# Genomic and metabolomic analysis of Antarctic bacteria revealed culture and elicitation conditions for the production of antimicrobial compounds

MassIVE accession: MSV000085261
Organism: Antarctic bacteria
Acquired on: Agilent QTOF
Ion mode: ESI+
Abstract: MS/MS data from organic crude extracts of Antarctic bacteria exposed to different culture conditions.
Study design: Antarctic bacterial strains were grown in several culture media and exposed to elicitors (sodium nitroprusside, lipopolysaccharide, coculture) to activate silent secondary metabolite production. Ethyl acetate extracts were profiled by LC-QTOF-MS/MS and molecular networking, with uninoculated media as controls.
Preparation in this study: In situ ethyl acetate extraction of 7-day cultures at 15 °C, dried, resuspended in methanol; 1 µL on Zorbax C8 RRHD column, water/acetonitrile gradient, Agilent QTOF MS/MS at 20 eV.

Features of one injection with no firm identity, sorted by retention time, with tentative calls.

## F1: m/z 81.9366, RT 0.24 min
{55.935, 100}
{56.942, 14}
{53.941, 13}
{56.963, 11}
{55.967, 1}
Likely inorganic or metal-containing ion. Confidence 0.80.

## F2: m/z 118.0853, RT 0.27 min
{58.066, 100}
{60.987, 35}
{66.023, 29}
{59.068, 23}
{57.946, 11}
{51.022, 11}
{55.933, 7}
Tentative composition C5H12NO2+. Confidence 0.89.
Fragment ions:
58.066 C3H8N+ loss of C2H4O2
51.022 C4H3+ loss of CH9NO2

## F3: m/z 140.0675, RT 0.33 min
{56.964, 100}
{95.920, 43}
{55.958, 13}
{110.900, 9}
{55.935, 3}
Composition C5H11NNaO2+; not identified further. Another ion of the same compound would help confirm this. Much of the strong signal is not assigned to this ion.

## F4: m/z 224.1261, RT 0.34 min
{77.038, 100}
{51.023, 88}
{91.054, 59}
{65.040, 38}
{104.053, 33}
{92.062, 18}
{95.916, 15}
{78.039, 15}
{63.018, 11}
Tentative composition C12H18NO3+. This scan alone may not settle the call. Confidence 0.90.
Fragment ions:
91.054 C7H7+
77.038 C6H5+
65.040 C5H5+
51.023 C4H3+

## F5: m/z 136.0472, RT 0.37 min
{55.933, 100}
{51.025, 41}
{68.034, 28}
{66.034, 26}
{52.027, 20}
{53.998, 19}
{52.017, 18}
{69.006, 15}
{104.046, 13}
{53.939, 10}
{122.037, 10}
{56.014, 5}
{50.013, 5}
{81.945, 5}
Tentative composition C4H7N3NaO+. Another ion of the same compound would help confirm this. Much of the strong signal is not assigned to this ion.

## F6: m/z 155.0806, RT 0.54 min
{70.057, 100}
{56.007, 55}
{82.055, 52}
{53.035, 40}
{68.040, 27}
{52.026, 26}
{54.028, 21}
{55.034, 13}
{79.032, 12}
Tentative composition C7H11N2O2+. Much of the strong signal is not assigned to this ion.

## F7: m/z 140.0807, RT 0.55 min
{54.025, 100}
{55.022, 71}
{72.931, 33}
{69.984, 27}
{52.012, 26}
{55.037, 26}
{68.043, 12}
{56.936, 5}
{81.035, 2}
Tentative composition C6H10N3O+. This scan alone may not settle the call. Much of the strong signal is not assigned to this ion.

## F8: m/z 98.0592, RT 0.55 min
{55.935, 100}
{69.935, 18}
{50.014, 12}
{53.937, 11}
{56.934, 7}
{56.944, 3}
Likely inorganic or metal-containing ion. Confidence 0.80.

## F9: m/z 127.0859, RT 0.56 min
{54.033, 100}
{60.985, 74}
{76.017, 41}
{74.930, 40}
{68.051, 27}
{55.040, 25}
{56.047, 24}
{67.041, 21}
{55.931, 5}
Ion C6H11N2O+, likely [M+H]+ of C6H10N2O; structure open. Much of the strong signal is not assigned to this ion.

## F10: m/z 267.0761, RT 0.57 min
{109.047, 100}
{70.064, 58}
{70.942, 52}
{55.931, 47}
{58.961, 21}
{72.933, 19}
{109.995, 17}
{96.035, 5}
Tentative composition C15H11N2O3+. This scan alone may not settle the call. Much of the strong signal is not assigned to this ion.

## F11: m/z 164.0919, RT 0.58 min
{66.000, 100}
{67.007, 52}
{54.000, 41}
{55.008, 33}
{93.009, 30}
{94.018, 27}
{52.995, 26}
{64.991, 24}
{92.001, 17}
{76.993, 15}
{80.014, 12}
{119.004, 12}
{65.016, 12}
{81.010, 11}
Composition C7H10N5+; not identified further. This scan alone may not settle the call. Much of the strong signal is not assigned to this ion.

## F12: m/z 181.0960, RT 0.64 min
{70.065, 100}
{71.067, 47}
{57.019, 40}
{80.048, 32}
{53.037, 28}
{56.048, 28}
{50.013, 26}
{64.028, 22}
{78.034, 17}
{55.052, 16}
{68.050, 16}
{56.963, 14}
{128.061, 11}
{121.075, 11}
Tentative composition C9H13N2O2+. Confidence 0.79.
Fragment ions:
121.075 C7H9N2+ loss of C2H4O2
80.048 C5H6N+
78.034 C5H4N+
70.065 C4H8N+
68.050 C4H6N+
55.052 C4H7+
53.037 C4H5+

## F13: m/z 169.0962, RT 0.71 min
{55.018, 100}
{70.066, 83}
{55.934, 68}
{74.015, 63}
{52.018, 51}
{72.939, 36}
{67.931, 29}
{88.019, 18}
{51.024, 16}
Ion C8H13N2O2+, likely [M+H]+ of C8H12N2O2; structure open. Confidence 0.74.
Fragment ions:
70.066 C4H8N+ loss of C4H5NO2
55.018 C3H3O+
52.018 C3H2N+
51.024 C4H3+

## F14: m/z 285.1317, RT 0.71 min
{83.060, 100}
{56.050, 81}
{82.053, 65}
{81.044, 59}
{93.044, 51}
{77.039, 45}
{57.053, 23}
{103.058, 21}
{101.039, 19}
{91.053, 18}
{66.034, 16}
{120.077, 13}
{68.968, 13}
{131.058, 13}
Precursor loses C8H13NO5 to 82.053. Low-mass fragments fit 101.039 C8H5+, 66.034 C4H4N+, 56.050 C3H6N+.

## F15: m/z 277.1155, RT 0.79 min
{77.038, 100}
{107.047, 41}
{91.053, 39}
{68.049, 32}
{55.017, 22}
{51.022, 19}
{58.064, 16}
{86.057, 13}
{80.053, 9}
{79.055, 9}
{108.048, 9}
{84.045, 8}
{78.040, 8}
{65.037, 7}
[M+H]+ of C14H16N2O4; a weak lead is cyclo(3-Hydroxy-Pro-Tyr), O=C1NC(Cc2ccc(O)cc2)C(=O)N2CC(O)CC12 or something close to it. Likely class: Carboxylic acids and derivatives. Confidence 0.62.
Possible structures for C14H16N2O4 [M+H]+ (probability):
0.62 cyclo(3-Hydroxy-Pro-Tyr), O=C1NC(Cc2ccc(O)cc2)C(=O)N2CC(O)CC12
0.38 something else
Fragment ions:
91.053 C7H7+
84.045 C4H6NO+
79.055 C6H7+
77.038 C6H5+
68.049 C4H6N+
65.037 C5H5+
58.064 C3H8N+
55.017 C3H3O+
51.022 C4H3+

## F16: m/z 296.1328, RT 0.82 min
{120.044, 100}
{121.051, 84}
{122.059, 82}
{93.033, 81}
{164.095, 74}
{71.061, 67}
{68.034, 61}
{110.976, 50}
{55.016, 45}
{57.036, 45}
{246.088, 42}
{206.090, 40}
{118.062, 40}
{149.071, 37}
[M+H]+ of C12H17N5O4; best candidate, uncertain: N6,N6-Dimethyladenosine, CN(C)c1ncnc2c1ncn2C1OC(CO)C(O)C1O. Confidence 0.58.
Possible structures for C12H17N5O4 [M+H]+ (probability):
0.58 N6,N6-Dimethyladenosine, CN(C)c1ncnc2c1ncn2C1OC(CO)C(O)C1O
0.42 something else
Fragment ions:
206.090 C10H12N3O2+ loss of C2H6N2O2
149.071 C8H9N2O+
122.059 C7H8NO+
121.051 C5H5N4+
120.044 C7H6NO+
118.062 C3H8N3O2+
93.033 C6H5O+
71.061 C3H7N2+

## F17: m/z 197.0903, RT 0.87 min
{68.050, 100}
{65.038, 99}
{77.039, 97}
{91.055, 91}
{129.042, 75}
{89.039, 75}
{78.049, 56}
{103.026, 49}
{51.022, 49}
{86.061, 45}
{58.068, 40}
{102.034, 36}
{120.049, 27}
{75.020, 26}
Tentative composition C9H13N2O3+. Confidence 0.57.
Fragment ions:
102.034 C7H4N+ loss of C2H9NO3
91.055 C7H7+
89.039 C7H5+
86.061 C4H8NO+
77.039 C6H5+
68.050 C4H6N+
65.038 C5H5+
51.022 C4H3+

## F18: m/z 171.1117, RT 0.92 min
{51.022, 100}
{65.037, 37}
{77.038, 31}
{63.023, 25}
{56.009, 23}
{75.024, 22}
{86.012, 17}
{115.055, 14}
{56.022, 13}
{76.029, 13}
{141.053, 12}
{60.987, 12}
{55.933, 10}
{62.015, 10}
Tentative composition C8H15N2O2+. Confidence 0.76.
Fragment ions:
77.038 C6H5+ loss of C2H10N2O2
65.037 C5H5+
63.023 C5H3+
51.022 C4H3+

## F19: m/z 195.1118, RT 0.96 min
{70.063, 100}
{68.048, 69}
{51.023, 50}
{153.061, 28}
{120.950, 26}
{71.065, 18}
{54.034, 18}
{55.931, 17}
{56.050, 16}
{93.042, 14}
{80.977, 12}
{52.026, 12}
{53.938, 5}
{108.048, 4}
Composition C10H15N2O2+; not identified further. This scan alone may not settle the call. Much of the strong signal is not assigned to this ion.

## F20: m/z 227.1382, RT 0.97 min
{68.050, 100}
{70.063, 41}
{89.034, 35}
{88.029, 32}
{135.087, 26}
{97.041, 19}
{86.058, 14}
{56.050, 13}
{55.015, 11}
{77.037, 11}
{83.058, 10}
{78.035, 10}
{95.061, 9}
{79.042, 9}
Tentative composition C11H19N2O3+. Confidence 0.57.
Fragment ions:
95.061 C5H7N2+
89.034 C2H5N2O2+
78.035 C5H4N+
77.037 C6H5+
70.063 C4H8N+
68.050 C4H6N+
56.050 C3H6N+

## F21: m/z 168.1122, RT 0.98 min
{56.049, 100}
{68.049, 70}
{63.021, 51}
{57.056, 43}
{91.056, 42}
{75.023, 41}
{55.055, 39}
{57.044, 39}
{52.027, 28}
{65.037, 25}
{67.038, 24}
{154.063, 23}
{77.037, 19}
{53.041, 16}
Tentative composition C8H14N3O+. Confidence 0.69.
Possible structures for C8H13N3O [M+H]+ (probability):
0.09 5-piperidin-4-yl-1,2-dihydropyrazol-3-one, O=c1cc(C2CCNCC2)[nH][nH]1
0.05 (dicyclopropylmethylideneamino)urea, NC(=O)NN=C(C1CC1)C1CC1
0.86 something else
Fragment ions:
77.037 C6H5+ loss of C2H9N3O
68.049 C4H6N+
65.037 C5H5+
57.044 C2H5N2+
56.049 C3H6N+
55.055 C4H7+

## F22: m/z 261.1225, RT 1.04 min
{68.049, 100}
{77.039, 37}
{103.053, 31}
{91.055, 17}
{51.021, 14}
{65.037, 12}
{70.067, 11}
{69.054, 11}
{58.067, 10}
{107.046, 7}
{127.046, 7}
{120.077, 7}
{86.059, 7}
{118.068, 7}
[M+H]+ of C14H16N2O3; a weak lead is cyclo(tyrosyl-prolyl), O=C1NC(Cc2ccc(O)cc2)C(=O)N2CCCC12 or something close to it. Likely class: Carboxylic acids and derivatives. Confidence 0.62.
Possible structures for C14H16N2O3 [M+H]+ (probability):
0.62 cyclo(tyrosyl-prolyl), O=C1NC(Cc2ccc(O)cc2)C(=O)N2CCCC12
0.03 O=C1C2CCCN2C(=O)C(Cc2ccccc2)N1O (in silico)
0.35 something else
Fragment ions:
107.046 C2H7N2O3+
103.053 C8H7+
91.055 C7H7+
86.059 C4H8NO+
77.039 C6H5+
68.049 C4H6N+
65.037 C5H5+
51.021 C4H3+

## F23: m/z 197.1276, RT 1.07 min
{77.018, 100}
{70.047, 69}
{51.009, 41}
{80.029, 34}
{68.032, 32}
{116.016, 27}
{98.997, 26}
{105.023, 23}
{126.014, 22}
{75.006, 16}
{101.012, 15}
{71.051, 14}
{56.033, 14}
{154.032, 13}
Tentative composition C10H17N2O2+. This scan alone may not settle the call. Much of the strong signal is not assigned to this ion.

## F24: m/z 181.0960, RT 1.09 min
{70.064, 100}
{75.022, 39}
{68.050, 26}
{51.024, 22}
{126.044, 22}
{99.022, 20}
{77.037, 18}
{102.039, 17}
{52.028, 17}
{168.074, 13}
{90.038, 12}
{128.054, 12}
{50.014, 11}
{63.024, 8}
Tentative composition C9H13N2O2+. Confidence 0.67.
Fragment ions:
77.037 C6H5+
70.064 C4H8N+
68.050 C4H6N+
63.024 C5H3+
51.024 C4H3+

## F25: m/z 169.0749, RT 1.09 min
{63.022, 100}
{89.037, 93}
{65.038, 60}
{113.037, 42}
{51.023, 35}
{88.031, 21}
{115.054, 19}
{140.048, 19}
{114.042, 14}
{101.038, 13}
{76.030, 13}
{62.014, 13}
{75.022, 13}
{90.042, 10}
[M+H]+ of C11H8N2; best candidate, uncertain: Norharman, c1ccc2c(c1)[nH]c1cnccc12. Confidence 0.53.
Possible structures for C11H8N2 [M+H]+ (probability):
0.53 Norharman, c1ccc2c(c1)[nH]c1cnccc12
0.04 C1=Cc2c[nH]c3cccc(c23)C=N1
0.43 something else
Fragment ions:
140.048 C10H6N+ loss of CH3N
115.054 C9H7+ loss of C2H2N2
113.037 C9H5+ loss of C2H4N2
101.038 C8H5+ loss of C3H4N2
89.037 C7H5+ loss of C4H4N2
65.038 C5H5+
63.022 C5H3+
51.023 C4H3+

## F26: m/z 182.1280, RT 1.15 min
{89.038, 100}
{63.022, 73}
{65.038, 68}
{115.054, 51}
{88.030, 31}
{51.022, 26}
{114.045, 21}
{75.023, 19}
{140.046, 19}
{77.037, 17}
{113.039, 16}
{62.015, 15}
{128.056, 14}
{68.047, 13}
Tentative composition C9H16N3O+. Confidence 0.60.
Fragment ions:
89.038 C7H5+ loss of C2H11N3O
77.037 C6H5+
65.038 C5H5+
63.022 C5H3+
51.022 C4H3+

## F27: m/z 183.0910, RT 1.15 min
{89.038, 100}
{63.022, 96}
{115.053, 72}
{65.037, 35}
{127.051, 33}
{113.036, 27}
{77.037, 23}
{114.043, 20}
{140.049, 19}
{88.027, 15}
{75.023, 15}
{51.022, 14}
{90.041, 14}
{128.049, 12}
[M+H]+ of C12H10N2; best candidate, uncertain: Harman, Cc1nccc2c1[nH]c1ccccc12. Confidence 0.53.
Possible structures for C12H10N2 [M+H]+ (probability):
0.53 Harman, Cc1nccc2c1[nH]c1ccccc12
0.03 Marinoquinoline A, Cc1nc2ccccc2c2cc[nH]c12
0.44 something else
Fragment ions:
140.049 C10H6N+ loss of C2H5N
128.049 C9H6N+ loss of C3H5N
115.053 C9H7+ loss of C3H4N2
89.038 C7H5+ loss of C5H6N2
77.037 C6H5+
65.037 C5H5+
63.022 C5H3+
51.022 C4H3+

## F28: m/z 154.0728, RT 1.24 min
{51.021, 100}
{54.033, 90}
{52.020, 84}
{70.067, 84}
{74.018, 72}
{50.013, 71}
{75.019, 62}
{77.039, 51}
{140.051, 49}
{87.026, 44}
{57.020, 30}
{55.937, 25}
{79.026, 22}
[M+H]+ of C5H7N5O; best candidate, uncertain: Hydracarbazine, NNc1ccc(C(N)=O)nn1. Much of the strong signal is not assigned to this ion.

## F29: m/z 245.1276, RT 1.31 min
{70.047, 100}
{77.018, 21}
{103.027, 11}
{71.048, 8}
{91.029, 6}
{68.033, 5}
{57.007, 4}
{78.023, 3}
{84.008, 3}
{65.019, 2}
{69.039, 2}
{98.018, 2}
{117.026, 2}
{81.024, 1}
Tentative composition C14H17N2O2+. This scan alone may not settle the call. Much of the strong signal is not assigned to this ion.
